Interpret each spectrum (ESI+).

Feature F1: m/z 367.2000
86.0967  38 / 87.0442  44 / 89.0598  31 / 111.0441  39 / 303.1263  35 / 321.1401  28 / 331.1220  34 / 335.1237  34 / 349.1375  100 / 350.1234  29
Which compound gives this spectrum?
By mass alone: 111.0441 C6H7O2+, 89.0598 C4H9O2+, 87.0442 C4H7O2+, 86.0967 C5H12N+. Commonly read as 89.0598 (polyethylene glycol unit), 86.0967 (leucine or isoleucine immonium), though other structures fit. RT 192 s.

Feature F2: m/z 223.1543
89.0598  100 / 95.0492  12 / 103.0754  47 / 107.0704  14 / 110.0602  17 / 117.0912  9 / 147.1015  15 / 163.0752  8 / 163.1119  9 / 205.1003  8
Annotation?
By mass alone: 147.1015 C7H15O3+, 117.0912 C6H13O2+, 110.0602 C6H8NO+, 107.0704 C4H11O3+, 103.0754 C5H11O2+, 89.0598 C4H9O2+. Commonly read as 89.0598 (polyethylene glycol unit), though other structures fit. Candidate ion formulas, none certain: C10H23O5+ 0.32. RT 193 s.

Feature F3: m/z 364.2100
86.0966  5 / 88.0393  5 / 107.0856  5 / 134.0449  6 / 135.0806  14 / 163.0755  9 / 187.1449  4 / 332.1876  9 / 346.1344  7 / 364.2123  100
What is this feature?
By mass alone: 135.0806 C9H11O+, 107.0856 C8H11+, 88.0393 C3H6NO2+, 86.0966 C5H12N+. Commonly read as 86.0966 (leucine or isoleucine immonium), though other structures fit. RT 193 s.

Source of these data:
Source given for the study: environmental samples
Acquired on: Q Exactive
Setting: coral reef, Moorea
Material: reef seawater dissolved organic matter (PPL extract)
Extract: solid-phase extraction (PPL)
Dataset: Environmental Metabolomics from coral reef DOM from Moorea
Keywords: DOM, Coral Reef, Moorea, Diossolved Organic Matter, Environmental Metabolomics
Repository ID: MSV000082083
